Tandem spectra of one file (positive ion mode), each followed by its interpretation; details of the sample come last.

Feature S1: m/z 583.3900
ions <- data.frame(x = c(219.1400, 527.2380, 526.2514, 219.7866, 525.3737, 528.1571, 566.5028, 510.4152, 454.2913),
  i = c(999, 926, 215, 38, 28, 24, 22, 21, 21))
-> Ion formula probably C33H51N4O5+. Another ion of the same compound would help confirm this. Some main peaks are unassigned, so the spectrum may be mixed. Observed at 29.0 min.

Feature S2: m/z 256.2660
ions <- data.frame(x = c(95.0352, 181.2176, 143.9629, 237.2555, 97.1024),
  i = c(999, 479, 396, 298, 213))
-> Ion formula probably C16H34NO+. May be an in-source fragment. Observed at 29.5 min.

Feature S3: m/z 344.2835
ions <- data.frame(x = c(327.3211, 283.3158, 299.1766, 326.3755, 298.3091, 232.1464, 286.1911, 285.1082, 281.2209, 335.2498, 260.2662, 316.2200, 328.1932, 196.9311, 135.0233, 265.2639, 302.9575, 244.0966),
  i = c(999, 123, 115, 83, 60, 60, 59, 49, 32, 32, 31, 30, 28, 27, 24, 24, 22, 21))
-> Ion formula probably C19H38NO4+. This scan alone may not settle the call. Some main peaks are unassigned, so the spectrum may be mixed. Observed at 28.5 min.

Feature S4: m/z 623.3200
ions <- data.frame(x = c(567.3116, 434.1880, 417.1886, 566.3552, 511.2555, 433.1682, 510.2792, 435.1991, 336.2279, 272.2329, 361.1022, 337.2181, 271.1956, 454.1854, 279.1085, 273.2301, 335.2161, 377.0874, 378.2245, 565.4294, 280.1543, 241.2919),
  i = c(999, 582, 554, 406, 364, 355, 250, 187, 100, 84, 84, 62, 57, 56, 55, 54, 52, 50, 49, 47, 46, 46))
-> Ion formula probably C33H51O7P2+. The selected precursor is its M+2 isotope peak. Observed at 30.0 min.

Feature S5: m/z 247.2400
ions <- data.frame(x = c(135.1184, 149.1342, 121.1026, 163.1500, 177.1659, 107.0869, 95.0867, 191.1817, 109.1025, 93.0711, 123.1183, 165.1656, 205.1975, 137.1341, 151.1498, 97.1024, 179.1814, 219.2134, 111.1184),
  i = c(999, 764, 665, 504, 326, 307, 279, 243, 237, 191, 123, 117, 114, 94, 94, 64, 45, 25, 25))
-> Tentative formulas, best first: C13H31N2O2+ (65% of fragment height). By mass alone: 97.1024 C7H13+. Observed at 28.3 min.

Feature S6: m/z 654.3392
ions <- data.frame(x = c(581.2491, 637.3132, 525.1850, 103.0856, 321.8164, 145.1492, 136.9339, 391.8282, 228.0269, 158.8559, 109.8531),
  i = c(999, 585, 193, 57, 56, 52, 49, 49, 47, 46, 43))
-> Ion formula probably C33H54NO8P2+. Observed at 28.7 min.
Fragment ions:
525.1850: C25H35O8P2+ loss of C8H19N
581.2491: C29H43O8P2+ loss of C4H11N
637.3132: C33H51O8P2+ loss of NH3
Chance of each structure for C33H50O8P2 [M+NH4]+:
CC(C)(C)c1ccc(OP2(=O)OCC3(CO2)COP(=O)(Oc2ccc(C(C)(C)C)cc2C(C)(C)C)OC3)c(C(C)(C)C)c1, p=17%
something else, p=83%

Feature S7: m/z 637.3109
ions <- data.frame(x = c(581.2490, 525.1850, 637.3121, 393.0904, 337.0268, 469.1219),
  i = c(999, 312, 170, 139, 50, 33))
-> Tentative formulas, best first: C29H49O15+ (96% of fragment height). Neutral losses: C4H8 to 581.2490. Observed at 29.8 min.

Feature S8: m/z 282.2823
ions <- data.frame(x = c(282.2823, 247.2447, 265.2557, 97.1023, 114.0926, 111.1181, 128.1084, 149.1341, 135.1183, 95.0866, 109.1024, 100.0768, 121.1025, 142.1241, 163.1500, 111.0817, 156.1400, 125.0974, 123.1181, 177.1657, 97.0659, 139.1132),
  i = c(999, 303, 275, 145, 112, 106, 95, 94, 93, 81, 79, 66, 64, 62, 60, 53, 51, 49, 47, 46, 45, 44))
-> A weak lead: FA 18:1 amide, C18H35NO, [M+H]+. Observed at 28.0 min.
Fragment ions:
95.0866: C7H11+ loss of C11H25NO
97.0659: C6H9O+ loss of C12H27N
97.1023: C7H13+ loss of C11H23NO
100.0768: C5H10NO+ loss of C13H26
109.1024: C8H13+ loss of C10H23NO
111.0817: C7H11O+ loss of C11H25N
111.1181: C8H15+ loss of C10H21NO
114.0926: C6H12NO+ loss of C12H24
121.1025: C9H13+ loss of C9H23NO
123.1181: C9H15+ loss of C9H21NO
125.0974: C8H13O+ loss of C10H23N
128.1084: C7H14NO+ loss of C11H22
135.1183: C10H15+ loss of C8H21NO
139.1132: C9H15O+ loss of C9H21N
142.1241: C8H16NO+ loss of C10H20
149.1341: C11H17+ loss of C7H19NO
156.1400: C9H18NO+ loss of C9H18
247.2447: C18H31+ loss of H2O + NH3
265.2557: C18H33O+ loss of NH3
282.2823: C18H36NO+ (precursor)

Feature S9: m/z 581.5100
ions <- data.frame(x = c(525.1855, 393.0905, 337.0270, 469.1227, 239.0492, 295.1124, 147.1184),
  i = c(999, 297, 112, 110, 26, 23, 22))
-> Ion formula probably C36H66N2NaO2+. Another ion of the same compound would help confirm this. Observed at 27.1 min.

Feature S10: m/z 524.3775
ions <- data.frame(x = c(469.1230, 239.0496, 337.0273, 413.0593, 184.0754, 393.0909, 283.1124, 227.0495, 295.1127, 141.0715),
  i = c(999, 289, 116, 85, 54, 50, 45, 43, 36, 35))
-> Composition C26H55NO7P+; not identified further. Some main peaks are unassigned, so the spectrum may be mixed. Observed at 28.9 min.

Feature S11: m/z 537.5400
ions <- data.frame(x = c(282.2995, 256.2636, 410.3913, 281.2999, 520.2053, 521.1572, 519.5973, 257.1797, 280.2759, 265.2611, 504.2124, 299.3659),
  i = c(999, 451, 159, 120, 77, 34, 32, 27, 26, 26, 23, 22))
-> Composition C34H69N2O2+; not identified further. This scan alone may not settle the call. Some main peaks are unassigned, so the spectrum may be mixed. Observed at 29.5 min.

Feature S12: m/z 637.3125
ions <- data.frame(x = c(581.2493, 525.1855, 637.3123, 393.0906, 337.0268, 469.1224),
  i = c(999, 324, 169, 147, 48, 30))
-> Ion formula probably C33H51O8P2+. Another ion of the same compound would help confirm this. Observed at 28.7 min.
Fragment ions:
393.0906: C15H23O8P2+
525.1855: C25H35O8P2+ loss of C8H16
581.2493: C29H43O8P2+ loss of C4H8
637.3123: C33H51O8P2+ (precursor)

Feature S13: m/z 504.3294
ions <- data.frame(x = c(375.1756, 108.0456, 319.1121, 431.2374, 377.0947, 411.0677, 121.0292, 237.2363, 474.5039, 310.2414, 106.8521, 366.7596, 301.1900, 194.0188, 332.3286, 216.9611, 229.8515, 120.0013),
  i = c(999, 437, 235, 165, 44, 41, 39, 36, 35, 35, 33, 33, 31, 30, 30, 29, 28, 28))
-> Ion formula probably C29H47NO4P+. Observed at 29.1 min.
Fragment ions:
319.1121: C17H20O4P+ loss of C12H27N
375.1756: C21H28O4P+ loss of C8H19N
431.2374: C25H36O4P+ loss of C4H11N

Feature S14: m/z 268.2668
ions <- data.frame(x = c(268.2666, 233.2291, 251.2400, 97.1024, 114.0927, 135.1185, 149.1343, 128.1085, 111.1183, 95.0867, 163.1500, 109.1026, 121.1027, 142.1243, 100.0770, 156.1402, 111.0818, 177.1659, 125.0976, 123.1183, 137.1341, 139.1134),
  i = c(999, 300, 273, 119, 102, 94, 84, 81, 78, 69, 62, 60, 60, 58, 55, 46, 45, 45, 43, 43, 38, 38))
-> Probably FA 17:1 amide, C17H33NO, as [M+H]+. Observed at 27.3 min.
Fragment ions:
95.0867: C7H11+ loss of C10H23NO
97.1024: C7H13+ loss of C10H21NO
100.0770: C5H10NO+ loss of C12H24
109.1026: C8H13+ loss of C9H21NO
111.0818: C7H11O+ loss of C10H23N
111.1183: C8H15+ loss of C9H19NO
114.0927: C6H12NO+ loss of C11H22
121.1027: C9H13+ loss of C8H21NO
123.1183: C9H15+ loss of C8H19NO
125.0976: C8H13O+ loss of C9H21N
128.1085: C7H14NO+ loss of C10H20
135.1185: C10H15+ loss of C7H19NO
137.1341: C10H17+ loss of C7H17NO
139.1134: C9H15O+ loss of C8H19N
142.1243: C8H16NO+ loss of C9H18
156.1402: C9H18NO+ loss of C8H16
233.2291: C17H29+ loss of H2O + NH3
251.2400: C17H31O+ loss of NH3
268.2666: C17H34NO+ (precursor)

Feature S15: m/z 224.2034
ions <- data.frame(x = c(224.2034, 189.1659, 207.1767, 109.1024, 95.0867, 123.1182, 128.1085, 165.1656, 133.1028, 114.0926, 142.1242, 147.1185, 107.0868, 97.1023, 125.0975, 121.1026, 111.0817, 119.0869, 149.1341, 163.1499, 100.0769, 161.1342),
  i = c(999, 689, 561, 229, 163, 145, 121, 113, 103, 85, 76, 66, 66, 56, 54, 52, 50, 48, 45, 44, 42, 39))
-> A weak lead: FA 14:2 amide, C14H25NO, [M+H]+. Observed at 27.4 min.
Fragment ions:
95.0867: C7H11+ loss of C7H15NO
97.1023: C7H13+ loss of C7H13NO
100.0769: C5H10NO+ loss of C9H16
107.0868: C8H11+ loss of C6H15NO
109.1024: C8H13+ loss of C6H13NO
111.0817: C7H11O+ loss of C7H15N
114.0926: C6H12NO+ loss of C8H14
119.0869: C9H11+ loss of C5H15NO
121.1026: C9H13+ loss of C5H13NO
123.1182: C9H15+ loss of C5H11NO
125.0975: C8H13O+ loss of C6H13N
128.1085: C7H14NO+ loss of C7H12
142.1242: C8H16NO+ loss of C6H10
147.1185: C11H15+ loss of C3H11NO
149.1341: C11H17+ loss of C3H9NO
161.1342: C12H17+ loss of C2H9NO
163.1499: C12H19+ loss of C2H7NO
165.1656: C12H21+ loss of C2H5NO
189.1659: C14H21+ loss of H2O + NH3
207.1767: C14H23O+ loss of NH3
224.2034: C14H26NO+ (precursor)

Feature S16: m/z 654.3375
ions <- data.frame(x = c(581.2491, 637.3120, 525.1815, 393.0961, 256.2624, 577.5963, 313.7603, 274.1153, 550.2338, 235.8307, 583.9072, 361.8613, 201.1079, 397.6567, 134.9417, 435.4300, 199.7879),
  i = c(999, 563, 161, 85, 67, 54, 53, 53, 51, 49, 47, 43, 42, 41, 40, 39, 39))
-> Ion formula probably C33H54NO8P2+. Observed at 29.8 min.
Fragment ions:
134.9417: C2HO3P2+
525.1815: C25H35O8P2+ loss of C8H19N
581.2491: C29H43O8P2+ loss of C4H11N
637.3120: C33H51O8P2+ loss of NH3
Chance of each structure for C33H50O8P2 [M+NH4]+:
CC(C)(C)c1ccc(OP2(=O)OCC3(CO2)COP(=O)(Oc2ccc(C(C)(C)C)cc2C(C)(C)C)OC3)c(C(C)(C)C)c1, p=17%
something else, p=83%

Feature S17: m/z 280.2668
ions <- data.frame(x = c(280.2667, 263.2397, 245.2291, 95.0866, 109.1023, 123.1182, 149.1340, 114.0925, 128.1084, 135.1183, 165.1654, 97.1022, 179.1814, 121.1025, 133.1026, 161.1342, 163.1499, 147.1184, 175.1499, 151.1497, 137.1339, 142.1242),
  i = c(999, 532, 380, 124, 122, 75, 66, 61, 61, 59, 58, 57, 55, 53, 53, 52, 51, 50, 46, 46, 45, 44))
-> A weak lead: FA 18:2 amide, C18H33NO, [M+H]+. Observed at 29.1 min.
Fragment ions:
95.0866: C7H11+ loss of C11H23NO
97.1022: C7H13+ loss of C11H21NO
109.1023: C8H13+ loss of C10H21NO
114.0925: C6H12NO+ loss of C12H22
121.1025: C9H13+ loss of C9H21NO
123.1182: C9H15+ loss of C9H19NO
128.1084: C7H14NO+ loss of C11H20
133.1026: C10H13+ loss of C8H21NO
135.1183: C10H15+ loss of C8H19NO
137.1339: C10H17+ loss of C8H17NO
142.1242: C8H16NO+ loss of C10H18
147.1184: C11H15+ loss of C7H19NO
149.1340: C11H17+ loss of C7H17NO
151.1497: C11H19+ loss of C7H15NO
163.1499: C12H19+ loss of C6H15NO
165.1654: C12H21+ loss of C6H13NO
179.1814: C13H23+ loss of C5H11NO
245.2291: C18H29+ loss of H2O + NH3
263.2397: C18H31O+ loss of NH3
280.2667: C18H34NO+ (precursor)

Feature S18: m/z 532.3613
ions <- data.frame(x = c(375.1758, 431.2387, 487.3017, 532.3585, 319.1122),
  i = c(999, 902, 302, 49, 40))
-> Tentative formulas, best first: C38H46NO+ (96% of fragment height). Neutral losses: C2H7N to 487.3017. Observed at 28.3 min.

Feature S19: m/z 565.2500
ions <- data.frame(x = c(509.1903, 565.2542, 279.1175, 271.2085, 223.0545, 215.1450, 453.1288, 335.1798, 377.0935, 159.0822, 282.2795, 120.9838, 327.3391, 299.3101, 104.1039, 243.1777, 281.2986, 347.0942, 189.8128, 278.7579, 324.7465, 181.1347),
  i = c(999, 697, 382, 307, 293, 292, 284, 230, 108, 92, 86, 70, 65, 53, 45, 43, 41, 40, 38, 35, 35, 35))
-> Ion formula probably C29H43O7P2+. Observed at 27.8 min.
Fragment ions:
159.0822: C11H11O+
215.1450: C15H19O+
243.1777: C17H23O+
271.2085: C19H27O+
377.0935: C15H23O7P2+ loss of C14H20
453.1288: C21H27O7P2+ loss of C8H16
509.1903: C25H35O7P2+ loss of C4H8
565.2542: C29H43O7P2+ (precursor)

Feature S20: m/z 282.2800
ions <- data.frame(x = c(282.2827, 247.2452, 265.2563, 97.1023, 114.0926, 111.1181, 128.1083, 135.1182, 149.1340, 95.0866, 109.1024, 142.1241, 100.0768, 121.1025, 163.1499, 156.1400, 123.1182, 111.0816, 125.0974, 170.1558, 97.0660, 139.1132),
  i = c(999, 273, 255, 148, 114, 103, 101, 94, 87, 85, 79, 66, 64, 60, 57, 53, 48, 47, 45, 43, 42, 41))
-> A weak lead: FA 18:1 amide, C18H35NO, [M+H]+. Observed at 29.2 min.
Fragment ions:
95.0866: C7H11+ loss of C11H25NO
97.0660: C6H9O+ loss of C12H27N
97.1023: C7H13+ loss of C11H23NO
100.0768: C5H10NO+ loss of C13H26
109.1024: C8H13+ loss of C10H23NO
111.0816: C7H11O+ loss of C11H25N
111.1181: C8H15+ loss of C10H21NO
114.0926: C6H12NO+ loss of C12H24
121.1025: C9H13+ loss of C9H23NO
123.1182: C9H15+ loss of C9H21NO
125.0974: C8H13O+ loss of C10H23N
128.1083: C7H14NO+ loss of C11H22
135.1182: C10H15+ loss of C8H21NO
139.1132: C9H15O+ loss of C9H21N
142.1241: C8H16NO+ loss of C10H20
149.1340: C11H17+ loss of C7H19NO
156.1400: C9H18NO+ loss of C9H18
170.1558: C10H20NO+ loss of C8H16
247.2452: C18H31+ loss of H2O + NH3
265.2563: C18H33O+ loss of NH3
282.2827: C18H36NO+ (precursor)

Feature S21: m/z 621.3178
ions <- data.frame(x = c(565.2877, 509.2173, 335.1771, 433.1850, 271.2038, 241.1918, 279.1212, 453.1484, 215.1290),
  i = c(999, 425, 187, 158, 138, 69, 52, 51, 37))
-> Ion C33H51O7P2+, likely [M+H]+ of C33H50O7P2; structure open. Class: Benzene and substituted derivatives. This scan alone may not settle the call. Observed at 29.2 min.
Fragment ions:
279.1212: C22H15+
335.1771: C12H33O6P2+
565.2877: C30H47O6P2+ loss of C3H4O
Chance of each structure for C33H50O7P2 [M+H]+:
CC(C)(C)c1ccc(OP2OCC3(CO2)COP(=O)(Oc2ccc(C(C)(C)C)cc2C(C)(C)C)OC3)c(C(C)(C)C)c1, p=29%
CC(C)(C)c1ccc(OP2(=O)OCC3(CO2)COP(=O)(c2ccc(C(C)(C)C)cc2C(C)(C)C)OC3)c(C(C)(C)C)c1 (in silico), p=3%
something else, p=68%

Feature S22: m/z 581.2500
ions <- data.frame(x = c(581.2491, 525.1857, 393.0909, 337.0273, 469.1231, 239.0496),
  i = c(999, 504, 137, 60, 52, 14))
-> Tentative formulas, best first: C25H41O15+ (100% of fragment height). Neutral losses: C4H8 to 525.1857. Observed at 28.3 min.

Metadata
Organism: Mus musculus
Mass spectrometer: LTQ Orbitrap Velos
Preparation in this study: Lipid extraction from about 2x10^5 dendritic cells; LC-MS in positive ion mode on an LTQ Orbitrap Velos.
Time: 8 h
Material: dendritic cells
Treatment: mock inoculum
Method: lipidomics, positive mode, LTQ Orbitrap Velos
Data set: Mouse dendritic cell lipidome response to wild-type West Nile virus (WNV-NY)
